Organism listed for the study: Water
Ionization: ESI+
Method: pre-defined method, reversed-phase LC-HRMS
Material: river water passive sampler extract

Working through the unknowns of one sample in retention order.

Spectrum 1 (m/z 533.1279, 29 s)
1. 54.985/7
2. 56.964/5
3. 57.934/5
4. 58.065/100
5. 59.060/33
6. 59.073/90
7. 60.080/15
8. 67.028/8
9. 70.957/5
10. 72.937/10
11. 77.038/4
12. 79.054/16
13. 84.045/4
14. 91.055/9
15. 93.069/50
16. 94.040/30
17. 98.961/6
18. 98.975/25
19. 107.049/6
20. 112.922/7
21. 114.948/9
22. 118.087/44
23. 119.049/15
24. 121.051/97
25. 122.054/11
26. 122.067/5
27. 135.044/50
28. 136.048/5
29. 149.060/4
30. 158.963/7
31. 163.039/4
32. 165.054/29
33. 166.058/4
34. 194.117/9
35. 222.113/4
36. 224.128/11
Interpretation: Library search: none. Formula: undetermined. By mass alone: 119.049 C8H7O+, 118.087 C5H12NO2+, 107.049 C7H7O+, 94.040 C4H4N3+, 91.055 C7H7+, 59.060 C2H7N2+, 58.065 C3H8N+.

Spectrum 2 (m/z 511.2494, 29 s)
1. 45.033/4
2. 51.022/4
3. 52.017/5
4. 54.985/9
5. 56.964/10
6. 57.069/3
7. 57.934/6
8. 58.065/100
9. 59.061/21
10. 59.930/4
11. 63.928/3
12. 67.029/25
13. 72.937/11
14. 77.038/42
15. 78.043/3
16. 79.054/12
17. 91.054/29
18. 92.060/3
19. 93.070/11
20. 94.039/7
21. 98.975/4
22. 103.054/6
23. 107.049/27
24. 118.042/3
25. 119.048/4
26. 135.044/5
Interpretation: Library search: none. Candidate ion formulas, none certain: C21H39N2O12+ 0.34. By mass alone: 107.049 C7H7O+, 103.054 C8H7+, 93.070 C7H9+, 91.054 C7H7+, 77.038 C6H5+, 59.061 C2H7N2+, 58.065 C3H8N+.

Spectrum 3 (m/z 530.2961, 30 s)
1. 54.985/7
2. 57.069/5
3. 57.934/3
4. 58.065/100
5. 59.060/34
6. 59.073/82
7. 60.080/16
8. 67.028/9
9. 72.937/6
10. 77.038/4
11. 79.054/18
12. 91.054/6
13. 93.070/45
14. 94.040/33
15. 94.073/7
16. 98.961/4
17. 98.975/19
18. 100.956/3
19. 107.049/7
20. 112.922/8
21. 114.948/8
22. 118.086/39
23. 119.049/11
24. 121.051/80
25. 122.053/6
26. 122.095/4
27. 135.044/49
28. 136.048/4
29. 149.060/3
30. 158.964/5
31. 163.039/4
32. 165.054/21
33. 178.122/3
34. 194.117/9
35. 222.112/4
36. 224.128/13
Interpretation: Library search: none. Formula: undetermined. By mass alone: 121.051 C5H5N4+, 118.086 C5H12NO2+, 107.049 C7H7O+, 94.040 C4H4N3+, 93.070 C7H9+, 91.054 C7H7+, 59.060 C2H7N2+, 58.065 C3H8N+.

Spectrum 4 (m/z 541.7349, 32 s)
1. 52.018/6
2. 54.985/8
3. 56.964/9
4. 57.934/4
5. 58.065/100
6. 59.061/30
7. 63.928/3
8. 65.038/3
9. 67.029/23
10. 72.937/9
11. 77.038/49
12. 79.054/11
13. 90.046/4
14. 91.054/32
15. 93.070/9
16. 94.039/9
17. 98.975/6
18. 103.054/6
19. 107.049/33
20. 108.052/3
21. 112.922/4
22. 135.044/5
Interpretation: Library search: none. Formula: undetermined. By mass alone: 107.049 C7H7O+, 103.054 C8H7+, 93.070 C7H9+, 91.054 C7H7+, 79.054 C6H7+, 77.038 C6H5+, 59.061 C2H7N2+, 58.065 C3H8N+.

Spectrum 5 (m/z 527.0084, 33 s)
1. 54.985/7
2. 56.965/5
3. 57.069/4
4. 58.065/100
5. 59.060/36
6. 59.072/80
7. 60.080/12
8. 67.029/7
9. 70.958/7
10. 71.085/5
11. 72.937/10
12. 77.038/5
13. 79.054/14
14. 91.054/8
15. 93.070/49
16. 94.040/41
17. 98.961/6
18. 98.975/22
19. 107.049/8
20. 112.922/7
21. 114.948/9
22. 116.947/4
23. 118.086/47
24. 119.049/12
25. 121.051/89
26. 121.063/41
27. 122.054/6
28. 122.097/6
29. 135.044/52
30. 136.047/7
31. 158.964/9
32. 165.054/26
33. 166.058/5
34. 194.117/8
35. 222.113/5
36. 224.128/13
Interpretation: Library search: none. Formula: undetermined. By mass alone: 121.051 C5H5N4+, 118.086 C5H12NO2+, 107.049 C7H7O+, 94.040 C4H4N3+, 93.070 C7H9+, 91.054 C7H7+, 71.085 C5H11+, 67.029 C3H3N2+, 59.060 C2H7N2+, 58.065 C3H8N+.

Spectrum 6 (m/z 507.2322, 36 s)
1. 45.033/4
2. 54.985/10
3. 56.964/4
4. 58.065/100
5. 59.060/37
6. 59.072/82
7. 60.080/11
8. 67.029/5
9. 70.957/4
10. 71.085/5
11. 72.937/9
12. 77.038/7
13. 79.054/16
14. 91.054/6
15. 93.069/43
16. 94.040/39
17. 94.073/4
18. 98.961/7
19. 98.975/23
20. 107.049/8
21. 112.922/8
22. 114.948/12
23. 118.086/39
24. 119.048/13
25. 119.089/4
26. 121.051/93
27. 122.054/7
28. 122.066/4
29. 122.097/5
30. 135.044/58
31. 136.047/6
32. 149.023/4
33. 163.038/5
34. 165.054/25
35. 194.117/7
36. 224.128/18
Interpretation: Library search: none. Formula: undetermined. By mass alone: 121.051 C5H5N4+, 118.086 C5H12NO2+, 107.049 C7H7O+, 91.054 C7H7+, 79.054 C6H7+, 59.060 C2H7N2+, 58.065 C3H8N+.

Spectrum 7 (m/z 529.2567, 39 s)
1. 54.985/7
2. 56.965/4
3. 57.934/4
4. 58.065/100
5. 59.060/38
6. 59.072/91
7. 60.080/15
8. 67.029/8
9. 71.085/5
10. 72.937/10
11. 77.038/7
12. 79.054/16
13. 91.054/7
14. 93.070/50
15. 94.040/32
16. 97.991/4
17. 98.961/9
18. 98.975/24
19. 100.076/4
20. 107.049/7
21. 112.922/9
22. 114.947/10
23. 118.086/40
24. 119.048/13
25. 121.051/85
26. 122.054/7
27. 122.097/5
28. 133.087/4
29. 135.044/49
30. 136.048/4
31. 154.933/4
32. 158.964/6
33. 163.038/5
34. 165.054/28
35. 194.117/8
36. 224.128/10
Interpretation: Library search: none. Formula: undetermined. By mass alone: 122.097 C8H12N+, 121.051 C5H5N4+, 118.086 C5H12NO2+, 107.049 C7H7O+, 93.070 C7H9+, 91.054 C7H7+, 79.054 C6H7+, 67.029 C3H3N2+, 59.060 C2H7N2+, 58.065 C3H8N+.

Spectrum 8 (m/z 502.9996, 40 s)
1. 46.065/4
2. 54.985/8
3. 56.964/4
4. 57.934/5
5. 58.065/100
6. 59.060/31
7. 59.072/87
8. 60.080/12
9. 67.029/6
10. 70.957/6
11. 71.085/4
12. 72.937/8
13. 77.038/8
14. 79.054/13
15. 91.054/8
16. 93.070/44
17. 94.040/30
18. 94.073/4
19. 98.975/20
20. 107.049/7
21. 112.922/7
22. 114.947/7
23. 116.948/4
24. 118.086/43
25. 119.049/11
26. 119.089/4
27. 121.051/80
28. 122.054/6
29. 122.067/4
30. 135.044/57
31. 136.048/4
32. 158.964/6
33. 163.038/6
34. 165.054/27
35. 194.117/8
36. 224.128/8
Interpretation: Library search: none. Formula: undetermined. By mass alone: 121.051 C5H5N4+, 118.086 C5H12NO2+, 107.049 C7H7O+, 94.040 C4H4N3+, 93.070 C7H9+, 91.054 C7H7+, 79.054 C6H7+, 60.080 C3H10N+, 59.060 C2H7N2+, 58.065 C3H8N+.

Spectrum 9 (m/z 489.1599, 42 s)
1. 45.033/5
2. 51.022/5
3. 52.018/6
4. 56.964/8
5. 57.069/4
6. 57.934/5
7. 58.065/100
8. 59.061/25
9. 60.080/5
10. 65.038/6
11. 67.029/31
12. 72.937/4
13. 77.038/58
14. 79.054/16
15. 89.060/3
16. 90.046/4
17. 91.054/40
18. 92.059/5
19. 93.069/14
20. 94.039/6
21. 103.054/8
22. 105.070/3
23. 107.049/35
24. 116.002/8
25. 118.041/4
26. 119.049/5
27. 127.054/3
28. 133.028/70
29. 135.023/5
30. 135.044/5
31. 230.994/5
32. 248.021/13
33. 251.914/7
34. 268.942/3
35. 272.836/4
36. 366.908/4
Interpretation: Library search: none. Formula: undetermined. By mass alone: 119.049 C8H7O+, 107.049 C7H7O+, 91.054 C7H7+, 65.038 C5H5+, 59.061 C2H7N2+, 58.065 C3H8N+.

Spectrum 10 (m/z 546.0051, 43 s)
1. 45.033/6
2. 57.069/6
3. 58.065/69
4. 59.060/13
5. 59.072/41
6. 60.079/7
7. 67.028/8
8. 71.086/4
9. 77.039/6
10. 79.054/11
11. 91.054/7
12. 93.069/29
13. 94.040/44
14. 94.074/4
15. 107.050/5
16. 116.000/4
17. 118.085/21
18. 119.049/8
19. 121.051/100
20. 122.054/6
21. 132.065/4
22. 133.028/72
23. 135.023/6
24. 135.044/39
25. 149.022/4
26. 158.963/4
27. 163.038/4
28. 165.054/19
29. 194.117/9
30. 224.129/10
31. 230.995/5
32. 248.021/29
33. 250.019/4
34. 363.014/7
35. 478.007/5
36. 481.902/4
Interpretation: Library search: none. Formula: undetermined. By mass alone: 121.051 C5H5N4+, 107.050 C7H7O+, 94.040 C4H4N3+, 93.069 C7H9+, 91.054 C7H7+, 77.039 C6H5+, 59.060 C2H7N2+, 58.065 C3H8N+, 57.069 C4H9+, 45.033 C2H5O+.

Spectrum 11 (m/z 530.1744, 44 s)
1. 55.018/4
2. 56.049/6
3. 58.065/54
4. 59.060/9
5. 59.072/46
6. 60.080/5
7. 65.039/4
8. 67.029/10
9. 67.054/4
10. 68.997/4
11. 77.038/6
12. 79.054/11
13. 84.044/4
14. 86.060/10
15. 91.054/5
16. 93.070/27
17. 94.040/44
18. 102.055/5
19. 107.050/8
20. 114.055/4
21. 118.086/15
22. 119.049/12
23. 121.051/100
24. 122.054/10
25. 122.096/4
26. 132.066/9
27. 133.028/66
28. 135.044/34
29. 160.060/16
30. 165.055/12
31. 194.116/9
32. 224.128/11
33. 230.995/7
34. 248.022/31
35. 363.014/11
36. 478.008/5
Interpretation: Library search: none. Formula: undetermined. By mass alone: 132.066 C5H10NO3+, 121.051 C5H5N4+, 118.086 C5H12NO2+, 94.040 C4H4N3+, 93.070 C7H9+, 86.060 C4H8NO+, 79.054 C6H7+, 59.060 C2H7N2+, 58.065 C3H8N+.

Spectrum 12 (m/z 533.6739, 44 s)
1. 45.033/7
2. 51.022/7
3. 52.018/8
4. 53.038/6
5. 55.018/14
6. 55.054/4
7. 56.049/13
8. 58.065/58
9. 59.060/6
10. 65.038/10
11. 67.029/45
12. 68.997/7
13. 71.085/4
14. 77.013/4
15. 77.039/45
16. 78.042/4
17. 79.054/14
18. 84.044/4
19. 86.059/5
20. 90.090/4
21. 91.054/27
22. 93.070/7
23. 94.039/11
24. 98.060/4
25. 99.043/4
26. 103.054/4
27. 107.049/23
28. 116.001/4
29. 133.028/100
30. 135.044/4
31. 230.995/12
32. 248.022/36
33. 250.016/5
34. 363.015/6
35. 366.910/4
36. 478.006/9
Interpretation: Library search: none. Formula: undetermined. By mass alone: 107.049 C7H7O+, 93.070 C7H9+, 91.054 C7H7+, 79.054 C6H7+, 77.039 C6H5+, 65.038 C5H5+, 59.060 C2H7N2+, 58.065 C3H8N+, 55.018 C3H3O+.

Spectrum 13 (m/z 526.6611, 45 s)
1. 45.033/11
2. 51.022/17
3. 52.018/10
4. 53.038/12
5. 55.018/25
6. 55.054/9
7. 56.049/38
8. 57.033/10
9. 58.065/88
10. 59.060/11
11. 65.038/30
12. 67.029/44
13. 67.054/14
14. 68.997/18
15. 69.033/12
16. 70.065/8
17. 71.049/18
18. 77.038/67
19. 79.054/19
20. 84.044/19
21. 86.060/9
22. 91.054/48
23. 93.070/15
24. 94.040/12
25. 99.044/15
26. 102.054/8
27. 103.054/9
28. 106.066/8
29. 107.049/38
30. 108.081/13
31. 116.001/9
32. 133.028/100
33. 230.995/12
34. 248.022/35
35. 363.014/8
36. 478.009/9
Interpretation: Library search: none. Formula: undetermined. By mass alone: 108.081 C7H10N+, 107.049 C7H7O+, 106.066 C7H8N+, 103.054 C8H7+, 99.044 C5H7O2+, 94.040 C4H4N3+, 93.070 C7H9+, 91.054 C7H7+, 86.060 C4H8NO+, 84.044 C4H6NO+, 77.038 C6H5+, 71.049 C4H7O+, 70.065 C4H8N+, 69.033 C4H5O+, 65.038 C5H5+, 59.060 C2H7N2+, 58.065 C3H8N+, 55.054 C4H7+, 55.018 C3H3O+.

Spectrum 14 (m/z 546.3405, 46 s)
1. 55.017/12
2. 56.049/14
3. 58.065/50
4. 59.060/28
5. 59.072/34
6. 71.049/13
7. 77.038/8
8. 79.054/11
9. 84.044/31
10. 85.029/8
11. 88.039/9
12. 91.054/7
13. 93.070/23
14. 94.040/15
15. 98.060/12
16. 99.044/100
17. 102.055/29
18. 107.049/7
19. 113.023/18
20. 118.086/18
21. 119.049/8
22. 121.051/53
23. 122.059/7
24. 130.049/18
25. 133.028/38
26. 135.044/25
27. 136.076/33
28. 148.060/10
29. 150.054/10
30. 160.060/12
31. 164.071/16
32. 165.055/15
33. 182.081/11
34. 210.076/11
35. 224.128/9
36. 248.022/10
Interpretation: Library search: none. Formula: undetermined. By mass alone: 160.060 C6H10NO4+, 136.076 C8H10NO+, 121.051 C5H5N4+, 118.086 C5H12NO2+, 113.023 C5H5O3+, 107.049 C7H7O+, 102.055 C4H8NO2+, 99.044 C5H7O2+, 98.060 C5H8NO+, 94.040 C4H4N3+, 93.070 C7H9+, 91.054 C7H7+, 88.039 C3H6NO2+, 85.029 C4H5O2+, 84.044 C4H6NO+, 79.054 C6H7+, 77.038 C6H5+, 71.049 C4H7O+, 59.060 C2H7N2+, 58.065 C3H8N+, 55.017 C3H3O+.

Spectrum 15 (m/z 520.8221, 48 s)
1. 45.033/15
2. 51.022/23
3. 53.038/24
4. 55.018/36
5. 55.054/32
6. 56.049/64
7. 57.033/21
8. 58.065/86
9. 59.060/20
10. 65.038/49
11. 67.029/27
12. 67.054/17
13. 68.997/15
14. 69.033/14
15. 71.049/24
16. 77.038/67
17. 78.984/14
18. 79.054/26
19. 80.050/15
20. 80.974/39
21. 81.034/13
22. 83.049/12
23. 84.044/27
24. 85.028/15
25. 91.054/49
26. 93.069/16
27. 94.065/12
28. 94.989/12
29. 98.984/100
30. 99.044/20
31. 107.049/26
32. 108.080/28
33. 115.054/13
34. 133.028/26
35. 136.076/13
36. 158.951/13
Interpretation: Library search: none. Formula: undetermined. By mass alone: 136.076 C8H10NO+, 115.054 C9H7+, 107.049 C7H7O+, 99.044 C5H7O2+, 94.065 C6H8N+, 91.054 C7H7+, 85.028 C4H5O2+, 81.034 C5H5O+, 80.050 C5H6N+, 79.054 C6H7+, 77.038 C6H5+, 71.049 C4H7O+, 69.033 C4H5O+, 65.038 C5H5+, 59.060 C2H7N2+, 58.065 C3H8N+, 55.018 C3H3O+.

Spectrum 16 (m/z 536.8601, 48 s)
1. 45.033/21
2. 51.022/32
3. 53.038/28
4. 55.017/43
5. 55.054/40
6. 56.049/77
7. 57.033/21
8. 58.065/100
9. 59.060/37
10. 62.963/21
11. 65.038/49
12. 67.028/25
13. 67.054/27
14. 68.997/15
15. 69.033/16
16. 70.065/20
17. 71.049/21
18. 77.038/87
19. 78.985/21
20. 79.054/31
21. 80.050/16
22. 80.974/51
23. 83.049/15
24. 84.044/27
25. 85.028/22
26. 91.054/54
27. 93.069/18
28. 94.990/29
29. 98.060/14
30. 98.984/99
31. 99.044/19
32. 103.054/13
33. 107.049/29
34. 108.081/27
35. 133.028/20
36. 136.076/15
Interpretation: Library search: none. Formula: undetermined. By mass alone: 136.076 C8H10NO+, 108.081 C7H10N+, 107.049 C7H7O+, 99.044 C5H7O2+, 98.060 C5H8NO+, 91.054 C7H7+, 85.028 C4H5O2+, 84.044 C4H6NO+, 83.049 C5H7O+, 80.050 C5H6N+, 79.054 C6H7+, 77.038 C6H5+, 70.065 C4H8N+, 69.033 C4H5O+, 67.054 C5H7+, 65.038 C5H5+, 59.060 C2H7N2+, 58.065 C3H8N+, 55.017 C3H3O+.
